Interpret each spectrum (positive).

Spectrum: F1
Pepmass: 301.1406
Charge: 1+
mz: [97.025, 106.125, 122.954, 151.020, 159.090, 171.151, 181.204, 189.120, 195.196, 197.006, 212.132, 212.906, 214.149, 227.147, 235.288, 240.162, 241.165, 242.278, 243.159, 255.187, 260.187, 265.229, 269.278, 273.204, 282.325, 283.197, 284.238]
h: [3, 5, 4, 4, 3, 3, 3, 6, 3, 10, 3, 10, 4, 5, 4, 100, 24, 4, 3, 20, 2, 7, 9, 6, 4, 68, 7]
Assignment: Composition C16H22NaO4+; not identified further. This ion alone may not settle the call. Some main peaks are unassigned, so the spectrum may be mixed. RT = 442 s

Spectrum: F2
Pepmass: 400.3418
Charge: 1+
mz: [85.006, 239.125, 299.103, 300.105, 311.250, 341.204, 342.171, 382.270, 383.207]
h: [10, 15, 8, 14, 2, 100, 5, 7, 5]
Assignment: Tentative composition C23H46NO4+. Some main peaks are unassigned, so the spectrum may be mixed. RT = 441 s

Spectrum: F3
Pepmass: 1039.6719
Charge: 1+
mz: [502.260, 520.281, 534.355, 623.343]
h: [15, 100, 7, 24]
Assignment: Tentative composition C52H101N2O14P2+. This scan alone may not settle the call. Some main peaks are unassigned, so the spectrum may be mixed. RT = 416 s

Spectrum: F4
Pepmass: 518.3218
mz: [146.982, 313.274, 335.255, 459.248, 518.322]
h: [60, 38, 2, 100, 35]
assignment: ["C2H5NaO4P+", "C19H37O3+", null, "C21H41NaO7P+ (C3H9N lost)", "precursor"]
Assignment: A weak lead: LPC 16:0, C24H50NO7P, [M+Na]+. RT = 434 s

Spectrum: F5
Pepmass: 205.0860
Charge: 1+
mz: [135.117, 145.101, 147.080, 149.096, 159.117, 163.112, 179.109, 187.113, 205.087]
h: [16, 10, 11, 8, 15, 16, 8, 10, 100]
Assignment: Tentative composition C12H13O3+. This scan alone may not settle the call. RT = 435 s

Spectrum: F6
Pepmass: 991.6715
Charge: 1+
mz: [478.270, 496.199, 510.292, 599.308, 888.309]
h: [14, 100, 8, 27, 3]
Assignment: Composition C48H101N2O14P2+; not identified further. This scan alone may not settle the call. RT = 464 s

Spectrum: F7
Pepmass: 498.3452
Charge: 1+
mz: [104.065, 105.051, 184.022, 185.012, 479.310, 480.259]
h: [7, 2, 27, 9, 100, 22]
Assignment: Tentative composition C24H51NO7P+. What was isolated is the M+2 isotope of that ion. RT = 450 s

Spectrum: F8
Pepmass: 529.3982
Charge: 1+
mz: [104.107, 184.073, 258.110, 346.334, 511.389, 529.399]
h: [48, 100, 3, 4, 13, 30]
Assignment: Precursor loses H2O to 511.389. Candidate ion formulas, none certain: C25H58N2O7P+ (score 0.51, explains 100%). If C25H58N2O7P+: assigned ions: 511.389 C25H56N2O6P+, 184.073 C5H15NO4P+, 104.107 C5H14NO+. RT = 465 s

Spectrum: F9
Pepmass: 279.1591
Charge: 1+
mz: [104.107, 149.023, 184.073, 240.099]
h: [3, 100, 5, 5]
assignment: [null, "C8H5O3+", null, null]
Assignment: [M+H]+ of C16H22O4; a weak lead is Dibutyl phthalate, CCCCOC(=O)c1ccccc1C(=O)OCCCC or something close to it. Likely class: Benzene and substituted derivatives. RT = 408 s.
Ranked candidates for C16H22O4 [M+H]+: 51% Dibutyl phthalate, CCCCOC(=O)c1ccccc1C(=O)OCCCC; 7% Diisobutyl phthalate, CC(C)COC(=O)c1ccccc1C(=O)OCC(C)C; 5% MEHP, CCCCC(CC)COC(=O)c1ccccc1C(=O)O; 37% none of these

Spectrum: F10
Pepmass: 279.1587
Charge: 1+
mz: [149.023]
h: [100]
assignment: ["C8H5O3+"]
Assignment: [M+H]+ of C16H22O4; a weak lead is Dibutyl phthalate, CCCCOC(=O)c1ccccc1C(=O)OCCCC or something close to it. RT = 462 s.
Ranked candidates for C16H22O4 [M+H]+: 52% Dibutyl phthalate, CCCCOC(=O)c1ccccc1C(=O)OCCCC; 7% Diisobutyl phthalate, CC(C)COC(=O)c1ccccc1C(=O)OCC(C)C; 5% MEHP, CCCCC(CC)COC(=O)c1ccccc1C(=O)O; 36% none of these

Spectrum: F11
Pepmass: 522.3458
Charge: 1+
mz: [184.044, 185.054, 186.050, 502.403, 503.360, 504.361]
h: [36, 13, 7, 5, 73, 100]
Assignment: Composition C26H51NO7P+; not identified further. What was isolated is the M+2 isotope of that ion. RT = 410 s

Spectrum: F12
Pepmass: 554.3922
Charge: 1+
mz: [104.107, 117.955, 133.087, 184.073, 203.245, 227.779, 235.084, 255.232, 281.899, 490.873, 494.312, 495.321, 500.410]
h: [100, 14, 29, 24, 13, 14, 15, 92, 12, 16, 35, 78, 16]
assignment: ["C5H14NO+", null, null, null, null, null, "C8H16N2O4P+", "C16H31O2+", null, null, null, "C23H48N2O7P+ (C3H9N lost)", null]
Assignment: Tentative composition C26H57N3O7P+. This scan alone may not settle the call. RT = 460 s

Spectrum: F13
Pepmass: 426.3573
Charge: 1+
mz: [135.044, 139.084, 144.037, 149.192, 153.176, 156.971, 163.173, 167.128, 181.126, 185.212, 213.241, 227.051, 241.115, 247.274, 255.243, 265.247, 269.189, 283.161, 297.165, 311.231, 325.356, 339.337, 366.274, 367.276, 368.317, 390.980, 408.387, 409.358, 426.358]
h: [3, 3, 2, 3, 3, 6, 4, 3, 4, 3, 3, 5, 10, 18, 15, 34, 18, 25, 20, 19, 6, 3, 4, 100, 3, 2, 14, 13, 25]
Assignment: Tentative composition C25H48NO4+. This scan alone may not settle the call. Some main peaks are unassigned, so the spectrum may be mixed. RT = 459 s

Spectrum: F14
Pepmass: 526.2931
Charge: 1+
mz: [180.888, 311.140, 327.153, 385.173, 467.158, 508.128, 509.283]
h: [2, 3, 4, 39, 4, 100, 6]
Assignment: Tentative composition C30H36N7O2+. This scan alone may not settle the call. Some main peaks are unassigned, so the spectrum may be mixed. RT = 409 s

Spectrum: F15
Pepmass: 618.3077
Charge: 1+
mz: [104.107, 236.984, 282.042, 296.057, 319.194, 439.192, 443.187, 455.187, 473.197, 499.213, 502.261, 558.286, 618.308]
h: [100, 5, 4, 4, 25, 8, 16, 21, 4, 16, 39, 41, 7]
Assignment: Precursor loses C2H4O2 to 558.286. Fragments with one fitting formula: 104.107 C5H14NO+. Commonly read as 104.107 (choline), though other structures fit. RT = 417 s

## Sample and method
Organism: Homo sapiens
Acquired on: LTQ Velos ETD
Study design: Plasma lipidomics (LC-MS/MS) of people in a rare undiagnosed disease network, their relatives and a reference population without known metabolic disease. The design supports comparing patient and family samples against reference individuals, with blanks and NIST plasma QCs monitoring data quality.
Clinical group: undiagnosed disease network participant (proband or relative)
Method: LC-MS/MS lipidomics positive mode
Material: blood plasma
Data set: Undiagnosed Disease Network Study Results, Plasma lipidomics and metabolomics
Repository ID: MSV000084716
